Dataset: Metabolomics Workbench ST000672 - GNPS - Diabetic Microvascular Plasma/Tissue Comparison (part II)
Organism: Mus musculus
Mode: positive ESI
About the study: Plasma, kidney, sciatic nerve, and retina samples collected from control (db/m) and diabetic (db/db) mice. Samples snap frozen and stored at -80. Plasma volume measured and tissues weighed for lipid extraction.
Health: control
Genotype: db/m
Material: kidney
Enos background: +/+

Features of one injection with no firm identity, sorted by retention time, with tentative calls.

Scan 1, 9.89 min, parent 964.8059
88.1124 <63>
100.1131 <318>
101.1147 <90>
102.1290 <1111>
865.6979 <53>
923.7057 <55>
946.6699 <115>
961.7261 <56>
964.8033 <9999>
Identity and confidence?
Low-mass fragments fit 102.1290 C6H16N+, 100.1131 C6H14N+, 88.1124 C5H14N+. No confident formula. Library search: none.

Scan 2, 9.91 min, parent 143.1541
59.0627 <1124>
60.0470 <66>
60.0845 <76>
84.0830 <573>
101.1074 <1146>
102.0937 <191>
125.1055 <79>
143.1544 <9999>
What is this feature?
Likely formula C8H18N2 ([M+H]+, ion C8H19N2+).

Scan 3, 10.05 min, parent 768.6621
149.1326 <319> = C11H17+
151.0759 <2514> = C9H11O2+
191.1069 <339> = C12H15O2+
341.3064 <352>
495.4406 <4912> = C34H57NO+•
523.4717 <4594> = C36H61NO+•
551.5029 <1734> = C38H65NO+•
627.5327 <2881>
751.6369 <1311> = C53H83O2+ loss of NH3
768.6724 <9999> = C53H86NO2+ precursor
What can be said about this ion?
Tentative composition C53H86NO2+. Likely class: Prenol lipids.

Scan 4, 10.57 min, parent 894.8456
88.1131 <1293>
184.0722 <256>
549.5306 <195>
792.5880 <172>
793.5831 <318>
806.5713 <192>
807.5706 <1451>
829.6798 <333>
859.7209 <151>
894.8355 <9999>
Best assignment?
Composition C56H112NO6+; not identified further. A better scan would help confirm this.

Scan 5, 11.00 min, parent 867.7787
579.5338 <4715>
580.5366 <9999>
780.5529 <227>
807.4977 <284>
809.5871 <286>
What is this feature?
Composition C55H104NaO5+; not identified further. This ion alone may not settle the call.

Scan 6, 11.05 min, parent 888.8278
565.5502 <5618>
591.5647 <6154>
593.5833 <5437> = C39H77O3+
603.5347 <8295> = C39H71O4+
615.5711 <9999> = C41H75O3+
631.5673 <4719> = C41H75O4+
856.8323 <9520>
871.8129 <5156> = C57H107O5+ loss of NH3
871.8494 <3125>
871.8979 <5833>
Identity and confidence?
Tentative composition C57H110NO5+.

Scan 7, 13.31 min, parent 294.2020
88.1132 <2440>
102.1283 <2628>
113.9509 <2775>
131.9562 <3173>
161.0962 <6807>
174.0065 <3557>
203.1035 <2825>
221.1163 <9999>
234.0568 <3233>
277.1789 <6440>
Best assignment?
Low-mass fragments fit 102.1283 C6H16N+, 88.1132 C5H14N+. No confident formula. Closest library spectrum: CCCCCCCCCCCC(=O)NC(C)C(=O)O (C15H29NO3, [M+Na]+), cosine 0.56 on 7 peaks; too weak to name it.

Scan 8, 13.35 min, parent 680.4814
439.2025 <455> = C26H32O4P+
495.2664 <1697> = C30H40O4P+
551.3260 <2199> = C34H48O4P+
607.3895 <3115> = C38H56O4P+ loss of C4H11N
663.4534 <9999> = C42H64O4P+ loss of NH3
Identity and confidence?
[M+NH4]+ of C42H63O4P; probably Tris(2,4-di-tert-butylphenyl)phosphate, CC(C)(C)c1ccc(OP(=O)(Oc2ccc(C(C)(C)C)cc2C(C)(C)C)Oc2ccc(C(C)(C)C)cc2C(C)(C)C)c(C(C)(C)C)c1 or a near isomer. Likely class: Organic phosphoric acids and derivatives.
Ranked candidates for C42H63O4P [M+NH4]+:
Tris(2,4-di-tert-butylphenyl)phosphate, CC(C)(C)c1ccc(OP(=O)(Oc2ccc(C(C)(C)C)cc2C(C)(C)C)Oc2ccc(C(C)(C)C)cc2C(C)(C)C)c(C(C)(C)C)c1 36%
tris(3,5-ditert-butylphenyl) phosphate, CC(C)(C)c1cc(OP(=O)(Oc2cc(C(C)(C)C)cc(C(C)(C)C)c2)Oc2cc(C(C)(C)C)cc(C(C)(C)C)c2)cc(C(C)(C)C)c1 4%
other 60%

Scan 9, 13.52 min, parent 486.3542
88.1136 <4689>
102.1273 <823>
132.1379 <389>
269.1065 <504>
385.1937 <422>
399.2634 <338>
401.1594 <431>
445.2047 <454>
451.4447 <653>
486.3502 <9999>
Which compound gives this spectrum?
Low-mass fragments fit 132.1379 C7H18NO+, 102.1273 C6H16N+. No confident formula. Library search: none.

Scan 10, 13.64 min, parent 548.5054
88.1133 <1018>
102.1299 <916>
107.0499 <2004> = C7H7O+
149.0603 <4199> = C9H9O2+
167.0702 <1942> = C9H11O3+
419.3522 <8803> = C27H47O3+
475.4097 <9999>
489.2498 <1097>
531.4775 <2036> = C35H63O3+ loss of NH3
548.5021 <8383> = C35H66NO3+ precursor
Identity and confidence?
Composition C35H66NO3+; not identified further. Likely class: Fatty Acyls.

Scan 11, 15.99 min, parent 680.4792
439.2028 <380>
495.2644 <2075> = C30H40O4P+
551.3250 <2164> = C34H48O4P+
607.3887 <3054> = C38H56O4P+ loss of C4H11N
663.4503 <9999> = C42H64O4P+ loss of NH3
680.4692 <3186>
Identity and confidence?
[M+NH4]+ of C42H63O4P; probably Tris(2,4-di-tert-butylphenyl)phosphate, CC(C)(C)c1ccc(OP(=O)(Oc2ccc(C(C)(C)C)cc2C(C)(C)C)Oc2ccc(C(C)(C)C)cc2C(C)(C)C)c(C(C)(C)C)c1 or a near isomer. Likely class: Organic phosphoric acids and derivatives.
Ranked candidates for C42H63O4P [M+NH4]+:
Tris(2,4-di-tert-butylphenyl)phosphate, CC(C)(C)c1ccc(OP(=O)(Oc2ccc(C(C)(C)C)cc2C(C)(C)C)Oc2ccc(C(C)(C)C)cc2C(C)(C)C)c(C(C)(C)C)c1 36%
tris(3,5-ditert-butylphenyl) phosphate, CC(C)(C)c1cc(OP(=O)(Oc2cc(C(C)(C)C)cc(C(C)(C)C)c2)Oc2cc(C(C)(C)C)cc(C(C)(C)C)c2)cc(C(C)(C)C)c1 4%
other 60%

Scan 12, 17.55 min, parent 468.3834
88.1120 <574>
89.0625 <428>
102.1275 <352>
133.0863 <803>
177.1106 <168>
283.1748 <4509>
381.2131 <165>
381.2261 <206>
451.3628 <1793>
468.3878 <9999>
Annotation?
Low-mass fragments fit 102.1275 C6H16N+, 88.1120 C5H14N+. No confident formula. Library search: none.

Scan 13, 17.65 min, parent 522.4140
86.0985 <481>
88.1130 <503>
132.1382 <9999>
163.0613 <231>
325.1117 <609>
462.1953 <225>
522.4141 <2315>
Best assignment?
Formula candidates: C31H56NO5+ (59% of fragment height). Under C31H56NO5+: fragments: 132.1382 C7H18NO+, 88.1130 C5H14N+. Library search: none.

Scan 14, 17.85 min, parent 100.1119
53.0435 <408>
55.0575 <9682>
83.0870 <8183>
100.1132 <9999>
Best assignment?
Composition C6H14N+; not identified further.

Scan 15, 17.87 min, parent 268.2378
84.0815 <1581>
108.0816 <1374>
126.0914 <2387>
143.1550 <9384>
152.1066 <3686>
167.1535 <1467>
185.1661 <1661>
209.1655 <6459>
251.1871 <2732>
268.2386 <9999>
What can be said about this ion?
Neutral losses: C3H9N to 209.1655. Low-mass fragments fit 143.1550 C8H19N2+, 108.0816 C7H10N+, 84.0815 C5H10N+. Possible markers: 84.0815 (lysine or pipecolate immonium). Formula candidates: C15H30N3O+ (63% of fragment height). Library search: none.

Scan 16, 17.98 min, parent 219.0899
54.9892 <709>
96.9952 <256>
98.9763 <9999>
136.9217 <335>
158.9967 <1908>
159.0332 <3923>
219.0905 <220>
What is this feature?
Reads as metal adduct ion.

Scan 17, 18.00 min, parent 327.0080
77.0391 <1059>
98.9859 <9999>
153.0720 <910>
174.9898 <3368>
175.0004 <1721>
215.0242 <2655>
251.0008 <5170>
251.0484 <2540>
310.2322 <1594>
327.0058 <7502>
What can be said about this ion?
Tentative composition C9H19Cl3O4P+. A better scan would help confirm this.

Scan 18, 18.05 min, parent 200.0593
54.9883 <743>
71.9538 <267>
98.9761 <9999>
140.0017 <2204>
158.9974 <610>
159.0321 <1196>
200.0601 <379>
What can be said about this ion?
Likely calcium adduct ion: CaC7H14NO3+.

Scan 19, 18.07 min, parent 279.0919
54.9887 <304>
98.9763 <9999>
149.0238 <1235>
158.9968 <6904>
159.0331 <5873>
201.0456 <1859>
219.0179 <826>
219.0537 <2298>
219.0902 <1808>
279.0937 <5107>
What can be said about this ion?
Reads as metal adduct ion.

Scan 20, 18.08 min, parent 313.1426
65.0479 <315>
91.0558 <7402>
149.0232 <9999> = C8H5O3+
205.0869 <3598> = C12H13O3+
212.1461 <307>
228.9149 <256>
271.1378 <695>
271.9407 <331>
294.8716 <290>
313.1410 <5400> = C19H21O4+ precursor
What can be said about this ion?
[M+H]+ of C19H20O4; probably Benzyl butyl phthalate, CCCCOC(=O)c1ccccc1C(=O)OCc1ccccc1 or a near isomer. A better scan would help confirm this.
Ranked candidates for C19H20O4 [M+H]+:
Benzyl butyl phthalate, CCCCOC(=O)c1ccccc1C(=O)OCc1ccccc1 83%
other 17%

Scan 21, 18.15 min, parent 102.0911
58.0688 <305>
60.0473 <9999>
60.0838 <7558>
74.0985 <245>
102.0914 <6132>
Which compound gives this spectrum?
Tentative composition C5H12NO+.

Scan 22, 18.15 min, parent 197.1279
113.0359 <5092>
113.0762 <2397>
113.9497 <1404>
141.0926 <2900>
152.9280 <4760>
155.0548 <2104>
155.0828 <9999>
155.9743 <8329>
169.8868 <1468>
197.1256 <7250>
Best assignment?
Neutral losses: C3H6 to 155.0828. No confident formula. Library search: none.

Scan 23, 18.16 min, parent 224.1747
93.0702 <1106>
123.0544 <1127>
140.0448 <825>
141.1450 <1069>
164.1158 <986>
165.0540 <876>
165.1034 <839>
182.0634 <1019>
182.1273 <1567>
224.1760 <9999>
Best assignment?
Neutral losses: C3H6 to 182.1273. Low-mass fragments fit 93.0702 C7H9+. No confident formula. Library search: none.

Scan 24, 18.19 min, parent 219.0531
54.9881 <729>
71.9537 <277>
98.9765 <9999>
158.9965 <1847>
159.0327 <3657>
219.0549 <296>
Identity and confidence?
Reads as metal adduct ion.

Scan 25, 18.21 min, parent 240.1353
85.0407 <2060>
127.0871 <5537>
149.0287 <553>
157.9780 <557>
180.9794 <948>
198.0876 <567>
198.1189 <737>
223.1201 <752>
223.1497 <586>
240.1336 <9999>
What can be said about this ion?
Low-mass fragments fit 85.0407 C3H5N2O+. No confident formula. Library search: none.

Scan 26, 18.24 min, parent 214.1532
85.0417 <1562>
113.0351 <4409> = C4H5N2O2+
127.0875 <2907> = C6H11N2O+ loss of C4H9NO
141.0009 <514>
155.0814 <2605> = C7H11N2O2+ loss of C3H9N
172.1156 <1017>
172.1433 <544> = C8H18N3O+ loss of C2H2O
172.9911 <616>
197.1292 <9594> = C10H17N2O2+ loss of NH3
214.1547 <9999> = C10H20N3O2+ precursor
What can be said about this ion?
Tentative composition C10H20N3O2+.

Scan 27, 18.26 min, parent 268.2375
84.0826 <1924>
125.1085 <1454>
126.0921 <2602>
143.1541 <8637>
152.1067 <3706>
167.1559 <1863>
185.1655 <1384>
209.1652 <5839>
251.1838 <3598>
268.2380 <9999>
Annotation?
Neutral losses: C3H9N to 209.1652. Low-mass fragments fit 143.1541 C8H19N2+, 126.0921 C7H12NO+, 125.1085 C7H13N2+. Formula candidates: C15H30N3O+ (49% of fragment height). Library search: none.

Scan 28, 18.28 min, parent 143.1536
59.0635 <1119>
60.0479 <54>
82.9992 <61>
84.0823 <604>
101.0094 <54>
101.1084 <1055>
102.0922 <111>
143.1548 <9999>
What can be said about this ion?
Likely formula C8H18N2 ([M+H]+, ion C8H19N2+).

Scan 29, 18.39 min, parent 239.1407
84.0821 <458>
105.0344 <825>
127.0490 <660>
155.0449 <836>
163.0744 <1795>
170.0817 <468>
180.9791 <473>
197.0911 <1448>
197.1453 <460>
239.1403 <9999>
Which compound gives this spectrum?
Low-mass fragments fit 155.0449 C6H7N2O3+, 84.0821 C5H10N+. Possible markers: 84.0821 (lysine or pipecolate immonium). No confident formula. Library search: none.

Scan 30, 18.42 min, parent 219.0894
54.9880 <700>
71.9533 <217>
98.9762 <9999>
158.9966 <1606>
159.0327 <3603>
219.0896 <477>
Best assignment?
Reads as metal adduct ion.
